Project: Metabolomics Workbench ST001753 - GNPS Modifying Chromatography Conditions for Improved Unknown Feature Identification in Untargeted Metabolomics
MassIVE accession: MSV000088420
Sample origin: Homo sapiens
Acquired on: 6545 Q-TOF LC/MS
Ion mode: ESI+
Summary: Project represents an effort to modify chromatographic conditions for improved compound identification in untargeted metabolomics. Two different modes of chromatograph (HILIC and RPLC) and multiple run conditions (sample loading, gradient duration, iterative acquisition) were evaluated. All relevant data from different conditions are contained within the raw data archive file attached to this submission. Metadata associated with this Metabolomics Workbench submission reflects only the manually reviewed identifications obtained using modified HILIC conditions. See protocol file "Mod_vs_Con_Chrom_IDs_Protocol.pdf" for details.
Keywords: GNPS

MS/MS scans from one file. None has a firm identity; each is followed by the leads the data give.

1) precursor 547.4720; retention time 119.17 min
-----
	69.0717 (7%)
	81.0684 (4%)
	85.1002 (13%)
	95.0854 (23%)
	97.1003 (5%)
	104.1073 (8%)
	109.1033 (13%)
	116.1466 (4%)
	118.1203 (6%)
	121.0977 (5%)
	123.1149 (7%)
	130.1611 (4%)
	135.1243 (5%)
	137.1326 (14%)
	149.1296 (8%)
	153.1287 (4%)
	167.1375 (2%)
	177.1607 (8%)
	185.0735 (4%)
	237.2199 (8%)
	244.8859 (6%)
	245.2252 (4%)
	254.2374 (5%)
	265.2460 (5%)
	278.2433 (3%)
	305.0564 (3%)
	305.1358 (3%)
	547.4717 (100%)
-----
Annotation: Ion formula probably C35H63O4+.

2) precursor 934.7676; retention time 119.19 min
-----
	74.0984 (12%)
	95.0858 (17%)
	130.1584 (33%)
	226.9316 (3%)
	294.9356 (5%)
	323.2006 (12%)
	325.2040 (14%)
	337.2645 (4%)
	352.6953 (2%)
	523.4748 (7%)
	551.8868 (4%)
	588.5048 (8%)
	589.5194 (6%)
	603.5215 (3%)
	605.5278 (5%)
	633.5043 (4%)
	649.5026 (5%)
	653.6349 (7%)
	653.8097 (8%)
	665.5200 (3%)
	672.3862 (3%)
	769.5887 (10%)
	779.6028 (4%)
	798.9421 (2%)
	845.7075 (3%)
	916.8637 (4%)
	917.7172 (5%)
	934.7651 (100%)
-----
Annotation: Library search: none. Formula: undetermined. By mass alone: 130.1584 C8H20N+, 95.0858 C7H11+.

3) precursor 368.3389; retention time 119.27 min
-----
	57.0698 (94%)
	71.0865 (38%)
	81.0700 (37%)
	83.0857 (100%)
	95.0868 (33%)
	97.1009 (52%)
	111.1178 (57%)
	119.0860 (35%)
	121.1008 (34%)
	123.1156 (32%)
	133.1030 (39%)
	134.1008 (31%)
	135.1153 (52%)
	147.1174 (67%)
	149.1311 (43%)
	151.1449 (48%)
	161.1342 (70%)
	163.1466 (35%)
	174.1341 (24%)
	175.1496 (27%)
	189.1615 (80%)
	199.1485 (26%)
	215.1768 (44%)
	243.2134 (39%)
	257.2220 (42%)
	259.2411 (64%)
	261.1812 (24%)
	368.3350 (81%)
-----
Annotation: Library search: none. Formula: undetermined. By mass alone: 147.1174 C11H15+, 121.1008 C9H13+, 119.0860 C9H11+, 111.1178 C8H15+, 97.1009 C7H13+, 83.0857 C6H11+, 81.0700 C6H9+, 71.0865 C5H11+, 57.0698 C4H9+.

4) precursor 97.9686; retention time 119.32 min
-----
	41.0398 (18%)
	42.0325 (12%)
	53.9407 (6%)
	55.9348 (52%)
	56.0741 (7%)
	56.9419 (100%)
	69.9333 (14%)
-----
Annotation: Reads as inorganic or metal-containing ion.

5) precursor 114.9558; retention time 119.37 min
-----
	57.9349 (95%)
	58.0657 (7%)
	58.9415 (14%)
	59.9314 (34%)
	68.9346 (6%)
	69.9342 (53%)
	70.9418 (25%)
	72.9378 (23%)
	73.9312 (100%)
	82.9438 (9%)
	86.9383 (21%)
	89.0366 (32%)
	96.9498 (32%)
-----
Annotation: Reads as inorganic or metal-containing ion.

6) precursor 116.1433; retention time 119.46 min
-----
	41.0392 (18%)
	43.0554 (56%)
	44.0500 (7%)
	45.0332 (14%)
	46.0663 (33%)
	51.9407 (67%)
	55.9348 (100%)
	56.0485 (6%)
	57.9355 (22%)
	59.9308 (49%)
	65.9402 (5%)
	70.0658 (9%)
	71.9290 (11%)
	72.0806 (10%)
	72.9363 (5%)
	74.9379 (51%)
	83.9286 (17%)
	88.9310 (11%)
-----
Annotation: Ion C7H18N+, likely [M+H]+ of C7H17N; structure open. Much of the strong signal is not assigned to this ion.

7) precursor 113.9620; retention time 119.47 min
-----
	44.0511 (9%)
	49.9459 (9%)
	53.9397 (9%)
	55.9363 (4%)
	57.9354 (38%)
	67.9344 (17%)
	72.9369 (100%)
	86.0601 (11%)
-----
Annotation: Reads as inorganic or metal-containing ion.

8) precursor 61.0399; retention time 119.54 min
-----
	44.0141 (100%) "CH2NO+ (loss of NH3)"
	44.0490 (19%)
	45.0570 (17%)
	46.0604 (17%)
	61.0393 (19%) "precursor"
-----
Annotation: Ion formula probably CH5N2O+.
Candidates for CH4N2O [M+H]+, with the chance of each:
Urea, NC(N)=O, p=0.45
other, p=0.55

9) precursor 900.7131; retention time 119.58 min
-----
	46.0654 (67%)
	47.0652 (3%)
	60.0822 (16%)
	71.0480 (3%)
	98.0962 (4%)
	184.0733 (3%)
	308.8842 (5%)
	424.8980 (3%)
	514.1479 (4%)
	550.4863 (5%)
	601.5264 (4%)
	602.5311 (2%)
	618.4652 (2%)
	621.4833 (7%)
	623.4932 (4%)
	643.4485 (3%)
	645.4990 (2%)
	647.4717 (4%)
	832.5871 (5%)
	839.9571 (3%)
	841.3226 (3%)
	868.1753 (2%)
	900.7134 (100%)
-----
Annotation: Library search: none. Formula: undetermined. By mass alone: 98.0962 C6H12N+, 46.0654 C2H8N+.

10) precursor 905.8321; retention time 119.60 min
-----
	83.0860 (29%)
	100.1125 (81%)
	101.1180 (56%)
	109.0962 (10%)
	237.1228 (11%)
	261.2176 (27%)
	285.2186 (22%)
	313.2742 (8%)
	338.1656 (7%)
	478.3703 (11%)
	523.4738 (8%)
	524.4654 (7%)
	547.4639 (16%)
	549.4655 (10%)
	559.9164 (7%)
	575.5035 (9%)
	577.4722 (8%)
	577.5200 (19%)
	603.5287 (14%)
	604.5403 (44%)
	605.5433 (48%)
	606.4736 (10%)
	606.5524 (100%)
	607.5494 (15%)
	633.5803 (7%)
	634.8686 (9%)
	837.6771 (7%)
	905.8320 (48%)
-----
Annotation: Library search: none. Formula: undetermined. By mass alone: 100.1125 C6H14N+, 83.0860 C6H11+.

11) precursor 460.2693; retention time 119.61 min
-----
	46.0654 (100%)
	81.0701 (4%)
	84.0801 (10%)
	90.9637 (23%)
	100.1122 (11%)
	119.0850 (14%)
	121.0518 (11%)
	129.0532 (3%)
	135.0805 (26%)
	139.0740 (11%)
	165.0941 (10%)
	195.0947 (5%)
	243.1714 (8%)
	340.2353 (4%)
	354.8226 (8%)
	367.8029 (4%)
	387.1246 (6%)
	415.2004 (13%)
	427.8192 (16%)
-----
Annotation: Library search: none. Formula: undetermined. By mass alone: 119.0850 C9H11+, 100.1122 C6H14N+, 84.0801 C5H10N+, 46.0654 C2H8N+.

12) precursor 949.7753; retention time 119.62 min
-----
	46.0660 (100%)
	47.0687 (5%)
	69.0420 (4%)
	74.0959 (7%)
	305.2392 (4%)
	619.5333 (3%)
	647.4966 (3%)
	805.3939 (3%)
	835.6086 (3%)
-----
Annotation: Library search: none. Formula: undetermined. By mass alone: 74.0959 C4H12N+, 46.0660 C2H8N+.

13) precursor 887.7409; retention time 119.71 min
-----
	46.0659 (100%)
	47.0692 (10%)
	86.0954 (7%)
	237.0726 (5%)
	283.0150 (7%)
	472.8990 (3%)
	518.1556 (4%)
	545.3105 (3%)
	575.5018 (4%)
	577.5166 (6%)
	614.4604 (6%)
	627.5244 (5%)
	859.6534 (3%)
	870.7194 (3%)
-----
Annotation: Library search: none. Formula: undetermined. By mass alone: 86.0954 C5H12N+, 46.0659 C2H8N+.

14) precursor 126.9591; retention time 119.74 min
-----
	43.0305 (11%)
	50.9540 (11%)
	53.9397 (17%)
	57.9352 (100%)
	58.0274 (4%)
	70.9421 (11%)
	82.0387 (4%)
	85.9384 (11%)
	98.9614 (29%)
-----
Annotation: Reads as inorganic or metal-containing ion.

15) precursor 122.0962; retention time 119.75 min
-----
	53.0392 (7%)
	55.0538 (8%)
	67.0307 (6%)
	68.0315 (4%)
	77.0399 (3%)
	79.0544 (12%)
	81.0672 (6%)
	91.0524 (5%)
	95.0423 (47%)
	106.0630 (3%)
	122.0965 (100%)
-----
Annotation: Ion formula probably C8H12N+.

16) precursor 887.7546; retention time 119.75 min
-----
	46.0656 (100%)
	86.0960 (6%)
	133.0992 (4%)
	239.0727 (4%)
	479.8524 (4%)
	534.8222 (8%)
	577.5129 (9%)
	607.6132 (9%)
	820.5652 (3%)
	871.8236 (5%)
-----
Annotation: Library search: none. Formula: undetermined. By mass alone: 86.0960 C5H12N+, 46.0656 C2H8N+.

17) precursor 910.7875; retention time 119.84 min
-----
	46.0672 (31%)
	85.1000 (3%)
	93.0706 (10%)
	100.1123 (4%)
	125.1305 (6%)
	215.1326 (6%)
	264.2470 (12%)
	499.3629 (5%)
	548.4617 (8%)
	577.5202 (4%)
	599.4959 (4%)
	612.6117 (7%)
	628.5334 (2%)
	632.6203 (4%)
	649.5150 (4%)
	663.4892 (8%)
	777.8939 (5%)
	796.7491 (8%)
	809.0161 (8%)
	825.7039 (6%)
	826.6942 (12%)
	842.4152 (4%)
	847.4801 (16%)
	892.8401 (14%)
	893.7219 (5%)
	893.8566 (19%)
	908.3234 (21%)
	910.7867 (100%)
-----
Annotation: Ion formula probably C58H104NO6+.

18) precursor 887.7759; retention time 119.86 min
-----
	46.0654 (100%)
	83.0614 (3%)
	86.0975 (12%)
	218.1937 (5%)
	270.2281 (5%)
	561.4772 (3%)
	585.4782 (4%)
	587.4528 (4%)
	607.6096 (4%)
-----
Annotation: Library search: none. Formula: undetermined. By mass alone: 86.0975 C5H12N+, 46.0654 C2H8N+.

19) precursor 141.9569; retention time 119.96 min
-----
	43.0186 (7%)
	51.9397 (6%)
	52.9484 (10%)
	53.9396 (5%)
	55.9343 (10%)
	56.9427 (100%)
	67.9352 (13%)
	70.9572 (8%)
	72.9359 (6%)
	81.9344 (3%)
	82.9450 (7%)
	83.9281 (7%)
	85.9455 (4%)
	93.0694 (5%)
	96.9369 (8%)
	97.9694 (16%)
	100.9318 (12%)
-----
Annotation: Reads as inorganic or metal-containing ion.
